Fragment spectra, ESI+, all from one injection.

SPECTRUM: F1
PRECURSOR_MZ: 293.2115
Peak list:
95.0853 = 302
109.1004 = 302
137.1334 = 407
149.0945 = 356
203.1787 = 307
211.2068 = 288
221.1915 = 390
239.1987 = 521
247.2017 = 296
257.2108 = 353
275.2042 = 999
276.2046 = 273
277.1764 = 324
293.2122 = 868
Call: The ion is C18H29O3+. Eluted at 5.0 min.

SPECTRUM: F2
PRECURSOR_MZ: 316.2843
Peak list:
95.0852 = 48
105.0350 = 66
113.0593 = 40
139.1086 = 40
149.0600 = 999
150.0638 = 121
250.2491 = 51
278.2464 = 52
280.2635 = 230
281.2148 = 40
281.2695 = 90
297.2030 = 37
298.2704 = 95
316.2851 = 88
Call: Likely formula C18H37NO3 ([M+H]+, ion C18H38NO3+). Eluted at 4.9 min.

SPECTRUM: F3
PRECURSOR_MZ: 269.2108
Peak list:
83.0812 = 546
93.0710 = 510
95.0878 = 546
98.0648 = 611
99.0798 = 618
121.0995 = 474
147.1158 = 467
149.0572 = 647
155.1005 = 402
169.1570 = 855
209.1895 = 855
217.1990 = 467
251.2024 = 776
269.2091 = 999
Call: Tentative composition C16H29O3+. Some main peaks are unassigned, so the spectrum may be mixed. Eluted at 5.7 min.

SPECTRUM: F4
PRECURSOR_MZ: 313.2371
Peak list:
95.0835 = 96
105.0342 = 100 = C7H5O+
107.0856 = 98 = C8H11+
123.1137 = 96
127.1123 = 192 = C8H15O+ loss of C10H18O3
147.1193 = 145
149.0594 = 999 = C9H9O2+ loss of C9H24O2
151.1141 = 167
179.1437 = 93 = C12H19O+ loss of C6H14O3
231.2047 = 90
277.2174 = 258 = C18H29O2+ loss of 2 H2O
293.2139 = 121
295.2259 = 656 = C18H31O3+ loss of H2O
296.2289 = 192
Call: The ion is C18H33O4+. A better scan would help confirm this. Eluted at 5.4 min.

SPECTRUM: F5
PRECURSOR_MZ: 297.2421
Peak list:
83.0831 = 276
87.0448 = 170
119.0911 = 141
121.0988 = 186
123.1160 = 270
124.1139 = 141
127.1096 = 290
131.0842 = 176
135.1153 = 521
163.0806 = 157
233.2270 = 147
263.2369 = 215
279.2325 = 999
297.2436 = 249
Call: The ion is C18H33O3+. Some main peaks are unassigned, so the spectrum may be mixed. Eluted at 5.7 min.

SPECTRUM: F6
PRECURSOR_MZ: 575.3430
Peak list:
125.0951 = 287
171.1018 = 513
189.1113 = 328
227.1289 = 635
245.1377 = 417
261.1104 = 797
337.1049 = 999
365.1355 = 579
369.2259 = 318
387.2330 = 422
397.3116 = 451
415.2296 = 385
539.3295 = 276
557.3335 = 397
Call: Tentative composition C29H51O11+. Eluted at 5.3 min.

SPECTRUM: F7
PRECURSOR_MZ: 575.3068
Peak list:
125.0960 = 213 = C8H13O+
171.1030 = 239
213.1121 = 313 = C11H17O4+
227.1278 = 999 = C12H19O4+
261.1103 = 391
337.1043 = 658
369.1906 = 203 = C19H29O7+
383.2060 = 186 = C20H31O7+ loss of C8H16O5
387.2012 = 515 = C19H31O8+ loss of C9H16O4
397.2209 = 185 = C21H33O7+ loss of C7H14O5
401.2173 = 286 = C20H33O8+ loss of C8H14O4
415.2327 = 298 = C21H35O8+ loss of C7H12O4
539.2862 = 458 = C28H43O10+ loss of 2 H2O
557.2958 = 606 = C28H45O11+ loss of H2O
Call: Tentative composition C28H47O12+. Eluted at 5.0 min.

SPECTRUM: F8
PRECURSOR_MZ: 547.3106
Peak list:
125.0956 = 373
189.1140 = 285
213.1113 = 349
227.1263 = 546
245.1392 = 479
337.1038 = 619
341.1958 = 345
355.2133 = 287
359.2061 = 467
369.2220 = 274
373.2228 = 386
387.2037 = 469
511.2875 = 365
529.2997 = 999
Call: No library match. No formula scored well. Losses from the precursor: H2O to 529.2997, 2 H2O to 511.2875. Eluted at 4.9 min.

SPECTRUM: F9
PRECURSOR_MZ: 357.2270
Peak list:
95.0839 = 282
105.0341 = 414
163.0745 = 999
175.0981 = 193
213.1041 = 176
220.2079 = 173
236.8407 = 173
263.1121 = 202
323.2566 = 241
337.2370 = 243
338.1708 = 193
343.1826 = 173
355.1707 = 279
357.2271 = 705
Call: Tentative composition C19H33O6+. Some main peaks are unassigned, so the spectrum may be mixed. Eluted at 5.4 min.

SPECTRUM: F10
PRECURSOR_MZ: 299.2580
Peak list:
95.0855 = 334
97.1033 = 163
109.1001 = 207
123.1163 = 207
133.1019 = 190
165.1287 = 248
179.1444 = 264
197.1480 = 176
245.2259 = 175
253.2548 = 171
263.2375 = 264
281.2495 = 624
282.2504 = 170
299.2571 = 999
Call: The ion is C18H35O3+. Eluted at 5.5 min.

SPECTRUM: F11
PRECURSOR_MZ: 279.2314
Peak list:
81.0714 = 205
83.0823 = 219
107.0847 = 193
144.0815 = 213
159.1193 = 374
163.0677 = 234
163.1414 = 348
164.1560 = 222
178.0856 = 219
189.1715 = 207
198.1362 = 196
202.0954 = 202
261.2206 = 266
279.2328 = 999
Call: The ion is C18H31O2+. A better scan would help confirm this. Some main peaks are unassigned, so the spectrum may be mixed. Eluted at 4.9 min.

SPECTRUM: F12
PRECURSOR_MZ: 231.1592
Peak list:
99.0100 = 160
101.0234 = 999 = C4H5O3+ loss of C8H18O
117.0218 = 136
150.0767 = 94
150.0986 = 141
155.0732 = 45
157.0862 = 451 = C8H13O3+ loss of C4H10O
184.1257 = 129
187.1374 = 115
188.1694 = 172
197.1888 = 80
215.0527 = 108
224.8515 = 78
231.1606 = 92 = C12H23O4+ precursor
Call: Likely formula C12H22O4 ([M+H]+, ion C12H23O4+). Eluted at 5.7 min.
Candidates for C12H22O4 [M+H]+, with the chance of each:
- 45% Dibutyl succinate, CCCCOC(=O)CCC(=O)OCCCC
- 3% 4-octoxy-4-oxobutanoic acid, CCCCCCCCOC(=O)CCC(=O)O
- 52% not listed

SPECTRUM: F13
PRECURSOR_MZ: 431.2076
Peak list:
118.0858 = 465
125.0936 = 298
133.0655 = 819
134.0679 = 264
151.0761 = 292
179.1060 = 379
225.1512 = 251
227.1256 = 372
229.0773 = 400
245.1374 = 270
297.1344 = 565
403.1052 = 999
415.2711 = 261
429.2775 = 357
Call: Tentative composition C24H31O7+. A better scan would help confirm this. Some main peaks are unassigned, so the spectrum may be mixed. Eluted at 5.0 min.

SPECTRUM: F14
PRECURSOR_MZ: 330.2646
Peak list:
83.0867 = 62
99.0793 = 57
105.0342 = 89 = C7H5O+
109.1020 = 57 = C8H13+
139.1125 = 96 = C9H15O+ loss of C9H21NO3
149.0595 = 999 = C9H9O2+ loss of C9H27NO2
155.1049 = 59
195.1396 = 68
268.2652 = 83 = C17H34NO+ loss of CH2O3
269.2666 = 62
277.2164 = 216 = C18H29O2+ loss of 2 H2O + NH3
278.2187 = 68
295.2279 = 131 = C18H31O3+ loss of H2O + NH3
297.2487 = 55
Call: Tentative composition C18H36NO4+. Eluted at 5.4 min.

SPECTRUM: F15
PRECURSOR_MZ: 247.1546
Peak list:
89.0228 = 999 = C3H5O3+ loss of C9H18O2
90.0279 = 70
105.0360 = 41
107.0338 = 166 = C3H7O4+ loss of C9H16O
113.0881 = 45
117.0172 = 273 = C4H5O4+ loss of C8H18O
135.0276 = 230
145.0849 = 532 = C7H13O3+ loss of C5H10O2
146.0894 = 46
173.0798 = 466 = C8H13O4+ loss of C4H10O
173.1083 = 44
174.0880 = 45
191.0898 = 123
247.1543 = 64 = C12H23O5+ precursor
Call: [M+H]+ of C12H22O5, probably dibutyl (s)-malate, CCCCOC(=O)CC(O)C(=O)OCCCC. Eluted at 4.9 min.
Candidates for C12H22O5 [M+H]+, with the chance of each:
- 73% dibutyl (s)-malate, CCCCOC(=O)CC(O)C(=O)OCCCC
- 27% not listed

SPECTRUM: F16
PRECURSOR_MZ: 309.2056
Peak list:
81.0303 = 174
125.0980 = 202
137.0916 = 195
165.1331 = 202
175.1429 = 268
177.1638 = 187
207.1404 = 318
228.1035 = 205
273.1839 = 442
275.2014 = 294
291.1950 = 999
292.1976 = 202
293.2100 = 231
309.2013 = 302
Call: The ion is C18H29O4+. Some main peaks are unassigned, so the spectrum may be mixed. Eluted at 5.3 min.

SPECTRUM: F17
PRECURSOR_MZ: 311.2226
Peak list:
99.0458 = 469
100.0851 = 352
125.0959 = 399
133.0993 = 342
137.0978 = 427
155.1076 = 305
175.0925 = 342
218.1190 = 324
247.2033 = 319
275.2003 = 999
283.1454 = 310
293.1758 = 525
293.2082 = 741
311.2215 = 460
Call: Tentative composition C18H31O4+. Some main peaks are unassigned, so the spectrum may be mixed. Eluted at 5.1 min.

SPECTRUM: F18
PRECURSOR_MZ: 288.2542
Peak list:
88.0757 = 259 = C4H10NO+
106.0858 = 999 = C4H12NO2+ loss of C12H22O
107.0898 = 54
109.1021 = 44 = C8H13+ loss of C8H21NO3
145.0809 = 35
171.0814 = 40
224.2025 = 50
227.2026 = 330
253.1075 = 37
253.2150 = 68 = C16H29O2+ loss of H2O + NH3
255.1419 = 38
270.2395 = 107
273.2006 = 50
288.2536 = 897 = C16H34NO3+ precursor
Call: [M+H]+ of C16H33NO3; a weak lead is Lauryl diethanolamide, CCCCCCCCCCCC(=O)N(CCO)CCO or something close to it. A better scan would help confirm this. Eluted at 5.3 min.
Candidates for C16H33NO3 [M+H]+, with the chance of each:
- 52% Lauryl diethanolamide, CCCCCCCCCCCC(=O)N(CCO)CCO
- 48% not listed

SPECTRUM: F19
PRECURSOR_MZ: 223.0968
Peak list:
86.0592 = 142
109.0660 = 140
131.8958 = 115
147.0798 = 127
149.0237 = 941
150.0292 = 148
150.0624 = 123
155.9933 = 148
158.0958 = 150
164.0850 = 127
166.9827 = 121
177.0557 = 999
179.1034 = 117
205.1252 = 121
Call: Tentatively Diethyl phthalate, CCOC(=O)c1ccccc1C(=O)OCC (C12H14O4, [M+H]+). Eluted at 4.7 min.

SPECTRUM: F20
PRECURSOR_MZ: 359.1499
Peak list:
105.0331 = 119 = C7H5O+ benzoyl
149.0604 = 999 = C9H9O2+ (piece *CCOC(=O)c1ccccc1)
150.0634 = 118
163.0777 = 38
343.2518 = 31
Call: [M+H]+ of C20H22O6, probably Triethylene glycol dibenzoate, O=C(OCCOCCOCCOC(=O)c1ccccc1)c1ccccc1. A better scan would help confirm this. Eluted at 5.5 min.
Candidates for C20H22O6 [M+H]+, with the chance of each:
- 74% Triethylene glycol dibenzoate, O=C(OCCOCCOCCOC(=O)c1ccccc1)c1ccccc1
- 26% not listed

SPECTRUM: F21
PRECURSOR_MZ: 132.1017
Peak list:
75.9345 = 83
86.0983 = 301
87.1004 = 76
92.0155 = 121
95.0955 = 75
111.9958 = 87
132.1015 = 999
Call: The ion is C6H14NO2+. Eluted at 5.4 min.

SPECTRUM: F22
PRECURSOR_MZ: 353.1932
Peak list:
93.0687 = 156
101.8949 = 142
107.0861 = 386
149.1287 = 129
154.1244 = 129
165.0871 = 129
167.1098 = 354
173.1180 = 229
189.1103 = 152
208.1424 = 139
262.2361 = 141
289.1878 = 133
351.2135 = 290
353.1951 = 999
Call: Tentative composition C17H30NaO6+. This ion alone may not settle the call. Eluted at 4.8 min.

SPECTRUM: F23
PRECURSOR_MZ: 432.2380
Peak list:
107.0874 = 154
111.1162 = 115 = C8H15+
119.0852 = 999 = C9H11+
120.0900 = 212
121.0381 = 178
133.1050 = 124
135.0816 = 450
233.0778 = 187
281.1419 = 380 = C18H19NO2+•
296.1284 = 125
331.2254 = 128 = C21H31O3+ loss of C3H3NO3
415.2093 = 617 = C24H31O6+ loss of NH3
416.2165 = 142
417.2747 = 194
Call: Tentative composition C24H34NO6+. A better scan would help confirm this. Eluted at 5.3 min.

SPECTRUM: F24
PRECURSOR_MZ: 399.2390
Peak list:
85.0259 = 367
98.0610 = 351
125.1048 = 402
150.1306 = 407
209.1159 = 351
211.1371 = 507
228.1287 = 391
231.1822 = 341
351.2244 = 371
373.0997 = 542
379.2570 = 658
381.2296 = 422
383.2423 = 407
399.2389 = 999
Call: Tentative composition C21H35O7+. A better scan would help confirm this. Some main peaks are unassigned, so the spectrum may be mixed. Eluted at 4.7 min.

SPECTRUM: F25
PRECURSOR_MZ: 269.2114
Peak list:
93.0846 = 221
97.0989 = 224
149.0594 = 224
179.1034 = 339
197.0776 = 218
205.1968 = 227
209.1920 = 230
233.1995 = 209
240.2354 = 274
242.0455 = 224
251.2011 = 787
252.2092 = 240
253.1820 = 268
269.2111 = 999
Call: The ion is C16H29O3+. Some main peaks are unassigned, so the spectrum may be mixed. Eluted at 4.7 min.

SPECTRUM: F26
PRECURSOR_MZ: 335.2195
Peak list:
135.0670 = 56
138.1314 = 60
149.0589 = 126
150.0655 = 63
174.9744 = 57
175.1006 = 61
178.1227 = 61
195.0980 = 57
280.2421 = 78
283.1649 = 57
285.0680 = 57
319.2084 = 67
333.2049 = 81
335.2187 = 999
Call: Tentative composition C18H32NaO4+. This ion alone may not settle the call. Eluted at 5.4 min.

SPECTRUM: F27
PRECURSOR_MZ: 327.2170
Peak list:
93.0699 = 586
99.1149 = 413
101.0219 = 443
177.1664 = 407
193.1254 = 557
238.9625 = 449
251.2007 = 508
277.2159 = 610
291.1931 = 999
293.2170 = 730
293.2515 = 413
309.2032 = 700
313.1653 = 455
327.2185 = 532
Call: Tentative composition C18H31O5+. A better scan would help confirm this. Some main peaks are unassigned, so the spectrum may be mixed. Eluted at 4.8 min.

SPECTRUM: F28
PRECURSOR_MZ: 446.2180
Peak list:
86.0968 = 100 = C5H12N+
106.0356 = 29
132.1022 = 999 = C6H14NO2+
133.1064 = 62
149.0596 = 136 = C9H9O2+
150.0655 = 37
155.1057 = 21
201.1502 = 26
208.8485 = 20
287.1996 = 37
412.3042 = 21
427.2628 = 22
Call: Tentative composition C24H32NO7+. A better scan would help confirm this. Eluted at 5.5 min.

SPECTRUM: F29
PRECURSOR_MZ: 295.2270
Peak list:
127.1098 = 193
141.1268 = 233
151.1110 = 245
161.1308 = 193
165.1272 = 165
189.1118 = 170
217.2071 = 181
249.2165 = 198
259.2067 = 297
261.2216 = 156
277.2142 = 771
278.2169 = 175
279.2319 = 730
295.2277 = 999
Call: The ion is C18H31O3+. Eluted at 5.4 min.

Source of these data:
Organism: Homo sapiens
Acquired on: maXis
Preparation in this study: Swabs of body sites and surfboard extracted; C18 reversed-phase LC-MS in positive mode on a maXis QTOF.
Sample metadata: method: C18 reversed phase, positive mode, maXis; material: skin swab: Hand
Data set: Surferbiome Ireland
